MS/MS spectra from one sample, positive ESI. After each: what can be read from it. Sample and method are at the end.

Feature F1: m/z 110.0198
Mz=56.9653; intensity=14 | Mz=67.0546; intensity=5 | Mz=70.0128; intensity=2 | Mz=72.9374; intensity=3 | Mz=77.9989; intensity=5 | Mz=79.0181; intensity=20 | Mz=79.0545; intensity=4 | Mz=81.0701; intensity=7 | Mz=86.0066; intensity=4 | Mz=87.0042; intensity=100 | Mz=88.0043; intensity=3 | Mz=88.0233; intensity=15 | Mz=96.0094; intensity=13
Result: No formula scored well. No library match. Retention time: 46 s.

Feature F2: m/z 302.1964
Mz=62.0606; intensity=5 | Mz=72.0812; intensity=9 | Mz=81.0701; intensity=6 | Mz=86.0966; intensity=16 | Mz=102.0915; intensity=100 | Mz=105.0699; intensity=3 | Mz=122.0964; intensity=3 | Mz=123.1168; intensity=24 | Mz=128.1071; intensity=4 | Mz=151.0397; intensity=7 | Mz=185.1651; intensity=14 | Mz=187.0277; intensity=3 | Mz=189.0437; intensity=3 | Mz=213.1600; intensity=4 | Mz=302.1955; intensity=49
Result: Best ion formula, uncertain: C15H28NO5+. Estimated probability 0.74. Retention time: 47 s.
Peaks:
  302.1955 C15H28NO5+ precursor
  151.0397 C8H7O3+ (C7H21NO2 lost)
  128.1071 C7H14NO+ (C8H14O4 lost)
  123.1168 C9H15+ (C6H13NO5 lost)
  102.0915 C5H12NO+
  86.0966 C5H12N+
  81.0701 C6H9+
  72.0812 C4H10N+
  62.0606 C2H8NO+
Candidates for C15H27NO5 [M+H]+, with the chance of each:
  CC1(C)CC(OC(=O)CCC(=O)O)CC(C)(C)N1CCO (18%)
  CCON1C(C)(C)CC(OC(=O)CCC(=O)O)CC1(C)C (5%)
  not listed (77%)

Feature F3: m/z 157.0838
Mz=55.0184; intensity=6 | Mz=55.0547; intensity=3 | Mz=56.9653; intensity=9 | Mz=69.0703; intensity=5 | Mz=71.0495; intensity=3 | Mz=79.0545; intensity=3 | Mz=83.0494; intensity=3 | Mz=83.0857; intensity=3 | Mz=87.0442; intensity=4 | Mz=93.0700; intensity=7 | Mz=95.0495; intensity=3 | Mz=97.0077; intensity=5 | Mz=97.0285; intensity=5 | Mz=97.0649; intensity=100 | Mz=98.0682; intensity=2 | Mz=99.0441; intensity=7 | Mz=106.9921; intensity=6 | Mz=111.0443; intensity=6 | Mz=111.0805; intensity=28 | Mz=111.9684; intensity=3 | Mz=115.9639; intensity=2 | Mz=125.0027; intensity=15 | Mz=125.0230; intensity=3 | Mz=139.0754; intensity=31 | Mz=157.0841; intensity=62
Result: Best ion formula, uncertain: C6H14NaO3+. A better scan would help confirm this. Estimated probability 0.83. Retention time: 48 s.
Peaks:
  157.0841 C6H14NaO3+ precursor
  97.0649 C6H9O+ (H5NaO2 lost)
  87.0442 C4H7O2+ (C2H7NaO lost)
  69.0703 C5H9+ (CH5NaO3 lost)
  55.0184 C3H3O+ (C3H11NaO2 lost)

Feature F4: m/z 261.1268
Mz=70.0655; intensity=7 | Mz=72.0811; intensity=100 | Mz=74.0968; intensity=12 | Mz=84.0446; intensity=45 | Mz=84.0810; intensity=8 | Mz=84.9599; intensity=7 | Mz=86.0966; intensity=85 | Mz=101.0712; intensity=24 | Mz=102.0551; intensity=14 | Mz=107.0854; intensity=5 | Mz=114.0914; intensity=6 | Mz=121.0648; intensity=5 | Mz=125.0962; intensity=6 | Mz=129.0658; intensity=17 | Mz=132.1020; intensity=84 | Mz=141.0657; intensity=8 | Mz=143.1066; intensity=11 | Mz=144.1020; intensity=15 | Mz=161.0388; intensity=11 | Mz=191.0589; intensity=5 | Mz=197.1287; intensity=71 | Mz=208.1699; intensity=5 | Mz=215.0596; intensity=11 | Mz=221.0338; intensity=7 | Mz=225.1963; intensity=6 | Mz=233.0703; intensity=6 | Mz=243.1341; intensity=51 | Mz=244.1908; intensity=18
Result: Tentative formulas, best first: C11H21N2O3S+ 0.69. The first would be C11H20N2O3S as [M+H]+. If C11H21N2O3S+: assigned ions: 197.1287 C10H17N2O2+, 161.0388 C5H9N2O2S+, 144.1020 C7H14NO2+, 143.1066 C8H15O2+, 141.0657 C6H9N2O2+, 132.1020 C6H14NO2+, 129.0658 C5H9N2O2+, 121.0648 C8H9O+, 114.0914 C6H12NO+, 107.0854 C8H11+, 102.0551 C4H8NO2+, 101.0712 C4H9N2O+, 86.0966 C5H12N+, 84.0810 C5H10N+, 84.0446 C4H6NO+, 74.0968 C4H12N+, 72.0811 C4H10N+, 70.0655 C4H8N+. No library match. Retention time: 48 s.

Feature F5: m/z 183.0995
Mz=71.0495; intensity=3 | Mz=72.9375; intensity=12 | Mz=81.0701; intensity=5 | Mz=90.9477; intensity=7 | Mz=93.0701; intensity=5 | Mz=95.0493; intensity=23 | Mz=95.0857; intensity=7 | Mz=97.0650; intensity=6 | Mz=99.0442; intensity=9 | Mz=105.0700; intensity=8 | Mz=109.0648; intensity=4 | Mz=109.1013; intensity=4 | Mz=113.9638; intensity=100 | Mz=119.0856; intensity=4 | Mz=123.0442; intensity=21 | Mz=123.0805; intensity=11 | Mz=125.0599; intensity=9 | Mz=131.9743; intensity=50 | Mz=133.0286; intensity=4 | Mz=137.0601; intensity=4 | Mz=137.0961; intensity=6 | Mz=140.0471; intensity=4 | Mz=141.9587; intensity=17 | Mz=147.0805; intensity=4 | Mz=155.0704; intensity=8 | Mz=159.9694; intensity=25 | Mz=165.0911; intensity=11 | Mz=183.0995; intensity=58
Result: Best ion formula, uncertain: C6H11N6O+. A better scan would help confirm this. Some main peaks are unassigned, so the spectrum may be mixed. Retention time: 49 s.

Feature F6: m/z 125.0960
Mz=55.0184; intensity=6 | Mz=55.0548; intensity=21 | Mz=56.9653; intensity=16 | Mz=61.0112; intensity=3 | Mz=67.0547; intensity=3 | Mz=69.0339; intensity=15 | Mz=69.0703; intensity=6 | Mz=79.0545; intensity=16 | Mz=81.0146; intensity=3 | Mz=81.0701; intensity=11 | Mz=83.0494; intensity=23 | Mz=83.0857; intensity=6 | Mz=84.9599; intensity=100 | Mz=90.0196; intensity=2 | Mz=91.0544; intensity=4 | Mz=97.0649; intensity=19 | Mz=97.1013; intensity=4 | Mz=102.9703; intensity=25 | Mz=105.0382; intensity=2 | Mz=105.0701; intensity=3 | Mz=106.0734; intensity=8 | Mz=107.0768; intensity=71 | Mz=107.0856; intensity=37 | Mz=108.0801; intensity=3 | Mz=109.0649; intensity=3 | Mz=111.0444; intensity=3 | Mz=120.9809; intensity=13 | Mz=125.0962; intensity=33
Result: C8H13O+; most likely C8H12O as [M+H]+. No structure assigned. Some main peaks are unassigned, so the spectrum may be mixed. Retention time: 50 s.

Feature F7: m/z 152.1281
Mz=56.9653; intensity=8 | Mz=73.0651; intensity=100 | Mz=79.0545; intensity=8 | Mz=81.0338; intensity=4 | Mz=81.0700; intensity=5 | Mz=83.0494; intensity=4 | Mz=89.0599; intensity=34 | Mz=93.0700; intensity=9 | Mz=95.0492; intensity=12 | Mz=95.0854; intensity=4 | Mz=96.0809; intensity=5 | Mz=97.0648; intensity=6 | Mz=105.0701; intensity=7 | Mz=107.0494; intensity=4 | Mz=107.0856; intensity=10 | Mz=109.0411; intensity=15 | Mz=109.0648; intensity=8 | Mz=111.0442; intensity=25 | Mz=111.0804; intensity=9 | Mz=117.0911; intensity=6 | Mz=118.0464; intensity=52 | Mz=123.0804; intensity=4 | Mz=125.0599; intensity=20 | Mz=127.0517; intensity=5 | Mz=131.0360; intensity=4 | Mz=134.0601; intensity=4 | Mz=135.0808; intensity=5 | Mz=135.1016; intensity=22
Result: [M+NH4]+ of C6H14O3; best candidate, uncertain: 2-(2-Ethoxyethoxy)ethanol, CCOCCOCCO. Estimated probability 0.58. Retention time: 50 s.
Peaks:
  135.1016 C6H15O3+ (NH3 lost)
  117.0911 C6H13O2+ (H2O + NH3 lost)
  89.0599 C4H9O2+ (C2H9NO lost)
  83.0494 C5H7O+ (CH11NO2 lost)
  81.0700 C6H9+ (H9NO3 lost)
  73.0651 C4H9O+ (C2H9NO2 lost)
Candidates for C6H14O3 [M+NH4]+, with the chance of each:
  2-(2-Ethoxyethoxy)ethanol, CCOCCOCCO (58%)
  not listed (42%)

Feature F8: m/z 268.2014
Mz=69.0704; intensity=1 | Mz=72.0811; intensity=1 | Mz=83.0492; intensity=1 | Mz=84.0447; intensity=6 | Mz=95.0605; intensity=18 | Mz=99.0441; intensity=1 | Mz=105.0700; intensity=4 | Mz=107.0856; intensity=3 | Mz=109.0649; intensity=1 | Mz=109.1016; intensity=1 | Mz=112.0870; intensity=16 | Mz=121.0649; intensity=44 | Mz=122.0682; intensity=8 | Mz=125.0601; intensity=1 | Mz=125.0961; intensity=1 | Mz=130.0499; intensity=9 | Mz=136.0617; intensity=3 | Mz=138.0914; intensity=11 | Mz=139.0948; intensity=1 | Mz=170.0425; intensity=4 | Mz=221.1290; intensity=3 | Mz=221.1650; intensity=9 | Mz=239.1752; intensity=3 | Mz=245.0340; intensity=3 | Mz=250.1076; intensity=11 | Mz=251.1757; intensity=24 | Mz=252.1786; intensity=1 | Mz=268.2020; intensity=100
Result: C14H26N3O2+; most likely C14H25N3O2 as [M+H]+. No structure assigned. A better scan would help confirm this. Estimated probability 0.77. Retention time: 51 s.
Peaks:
  268.2020 C14H26N3O2+ precursor
  251.1757 C14H23N2O2+ (NH3 lost)
  239.1752 C13H23N2O2+ (CH3N lost)
  221.1650 C13H21N2O+ (CH5NO lost)
  138.0914 C8H12NO+ (C6H14N2O lost)
  121.0649 C8H9O+ (C6H17N3O lost)
  112.0870 C5H10N3+ (C9H16O2 lost)
  107.0856 C8H11+ (C6H15N3O2 lost)
  105.0700 C8H9+ (C6H17N3O2 lost)
  95.0605 C5H7N2+ (C9H19NO2 lost)
  84.0447 C4H6NO+ (C10H20N2O lost)

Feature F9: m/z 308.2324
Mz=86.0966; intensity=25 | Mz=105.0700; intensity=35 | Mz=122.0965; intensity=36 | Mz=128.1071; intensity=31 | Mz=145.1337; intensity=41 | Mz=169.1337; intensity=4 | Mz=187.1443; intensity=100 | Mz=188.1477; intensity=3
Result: Small ions: 122.0965 C8H12N+, 105.0700 C8H9+, 86.0966 C5H12N+. Possible markers: 86.0966 (leucine or isoleucine immonium). Tentative formulas, best first: C17H30N3O2+ 0.36. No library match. Retention time: 51 s.

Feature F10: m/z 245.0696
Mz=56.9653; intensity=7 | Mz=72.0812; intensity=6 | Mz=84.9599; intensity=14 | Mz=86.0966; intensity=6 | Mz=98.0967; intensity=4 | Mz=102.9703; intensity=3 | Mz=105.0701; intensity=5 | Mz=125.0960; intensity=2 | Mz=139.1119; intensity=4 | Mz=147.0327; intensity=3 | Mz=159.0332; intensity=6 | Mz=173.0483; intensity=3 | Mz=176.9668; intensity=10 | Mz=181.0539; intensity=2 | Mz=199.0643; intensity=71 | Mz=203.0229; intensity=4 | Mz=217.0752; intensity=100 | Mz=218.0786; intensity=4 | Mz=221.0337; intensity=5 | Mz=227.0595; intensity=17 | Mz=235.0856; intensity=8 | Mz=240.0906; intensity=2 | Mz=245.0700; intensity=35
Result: Likely metal adduct ion. Estimated probability 0.62. Retention time: 52 s.

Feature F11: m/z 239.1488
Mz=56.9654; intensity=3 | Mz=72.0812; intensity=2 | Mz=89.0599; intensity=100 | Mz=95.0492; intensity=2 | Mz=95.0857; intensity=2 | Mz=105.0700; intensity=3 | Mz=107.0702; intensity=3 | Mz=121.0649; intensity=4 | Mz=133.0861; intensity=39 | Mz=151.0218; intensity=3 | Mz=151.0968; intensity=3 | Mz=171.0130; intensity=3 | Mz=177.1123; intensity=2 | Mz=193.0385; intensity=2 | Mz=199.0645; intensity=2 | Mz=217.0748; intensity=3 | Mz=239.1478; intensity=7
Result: [M+H]+ of C10H22O6, probably pentaethylene glycol, OCCOCCOCCOCCOCCO. Likely class: Organooxygen compounds. Estimated probability 0.87. Retention time: 52 s.
Peaks:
  239.1478 C10H23O6+ precursor
  89.0599 C4H9O2+ (*CCOCCO)
Candidates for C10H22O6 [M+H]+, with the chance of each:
  pentaethylene glycol, OCCOCCOCCOCCOCCO (87%)
  not listed (13%)

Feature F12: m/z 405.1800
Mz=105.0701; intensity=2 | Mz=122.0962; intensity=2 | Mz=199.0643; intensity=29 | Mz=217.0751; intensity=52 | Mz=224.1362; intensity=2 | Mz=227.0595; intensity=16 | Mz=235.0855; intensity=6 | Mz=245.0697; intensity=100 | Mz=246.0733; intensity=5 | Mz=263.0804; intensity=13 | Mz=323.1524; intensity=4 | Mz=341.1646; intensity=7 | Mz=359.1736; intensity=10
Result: Precursor loses CH2O2 to 359.1736. Tentative formulas, best first: C16H29N4O6S+ 0.27. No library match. Retention time: 54 s.

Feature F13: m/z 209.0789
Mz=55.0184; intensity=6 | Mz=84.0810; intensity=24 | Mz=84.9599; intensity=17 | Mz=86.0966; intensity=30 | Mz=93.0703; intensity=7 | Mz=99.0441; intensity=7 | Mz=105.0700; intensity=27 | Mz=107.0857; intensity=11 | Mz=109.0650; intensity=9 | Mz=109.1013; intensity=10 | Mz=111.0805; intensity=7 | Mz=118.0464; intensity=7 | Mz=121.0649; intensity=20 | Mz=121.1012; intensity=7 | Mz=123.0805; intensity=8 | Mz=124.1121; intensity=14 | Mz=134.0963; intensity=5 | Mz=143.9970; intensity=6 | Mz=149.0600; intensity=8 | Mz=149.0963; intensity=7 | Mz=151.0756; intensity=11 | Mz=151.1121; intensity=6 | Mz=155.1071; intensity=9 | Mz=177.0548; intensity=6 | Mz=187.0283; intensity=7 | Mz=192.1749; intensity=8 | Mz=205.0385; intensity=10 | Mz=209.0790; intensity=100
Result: Small ions: 109.1013 C8H13+, 109.0650 C7H9O+, 107.0857 C8H11+, 93.0703 C7H9+, 55.0184 C3H3O+. No formula scored well. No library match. Retention time: 55 s.

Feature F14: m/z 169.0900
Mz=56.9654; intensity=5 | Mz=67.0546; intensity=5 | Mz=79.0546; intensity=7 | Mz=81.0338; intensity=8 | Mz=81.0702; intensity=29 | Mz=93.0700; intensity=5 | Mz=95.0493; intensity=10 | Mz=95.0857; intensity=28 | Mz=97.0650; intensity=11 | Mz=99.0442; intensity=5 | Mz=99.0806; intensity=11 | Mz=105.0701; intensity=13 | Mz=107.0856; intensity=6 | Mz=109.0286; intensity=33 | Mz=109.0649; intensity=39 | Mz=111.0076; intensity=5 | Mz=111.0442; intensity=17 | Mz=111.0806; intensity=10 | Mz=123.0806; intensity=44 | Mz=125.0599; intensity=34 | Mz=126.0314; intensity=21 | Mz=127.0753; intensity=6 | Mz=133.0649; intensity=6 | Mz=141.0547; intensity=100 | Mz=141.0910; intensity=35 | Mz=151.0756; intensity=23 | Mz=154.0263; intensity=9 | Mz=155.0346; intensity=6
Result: No formula scored well. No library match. Retention time: 55 s.

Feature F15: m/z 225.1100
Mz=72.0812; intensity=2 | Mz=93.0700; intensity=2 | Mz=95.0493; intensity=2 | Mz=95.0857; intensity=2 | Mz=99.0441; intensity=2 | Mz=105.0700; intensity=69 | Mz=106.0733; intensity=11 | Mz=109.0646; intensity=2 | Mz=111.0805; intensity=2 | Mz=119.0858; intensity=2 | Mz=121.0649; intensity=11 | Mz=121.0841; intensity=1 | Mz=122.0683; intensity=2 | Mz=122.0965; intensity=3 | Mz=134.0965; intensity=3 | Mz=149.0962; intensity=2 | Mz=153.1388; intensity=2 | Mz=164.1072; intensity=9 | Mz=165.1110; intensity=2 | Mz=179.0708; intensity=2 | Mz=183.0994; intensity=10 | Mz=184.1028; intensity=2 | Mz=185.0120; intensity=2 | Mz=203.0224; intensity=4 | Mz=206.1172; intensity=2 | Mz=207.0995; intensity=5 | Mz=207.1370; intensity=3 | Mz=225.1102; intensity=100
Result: Best ion formula, uncertain: C10H18NaO4+. A better scan would help confirm this. Estimated probability 0.84. Retention time: 56 s.
Peaks:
  225.1102 C10H18NaO4+ precursor
  207.0995 C10H16NaO3+ (H2O lost)
  183.0994 C8H16NaO3+ (C2H2O lost)
  121.0649 C8H9O+ (C2H9NaO3 lost)
  105.0700 C8H9+ (C2H9NaO4 lost)

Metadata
Source: Homo sapiens
Instrument: Q Exactive
Extract: ethanol-water (9:1)
Method: C18 positive ESI, Q Exactive
Clinical group: healthy
Material: vagina
Data set: Amerindians UrbanizationGradient
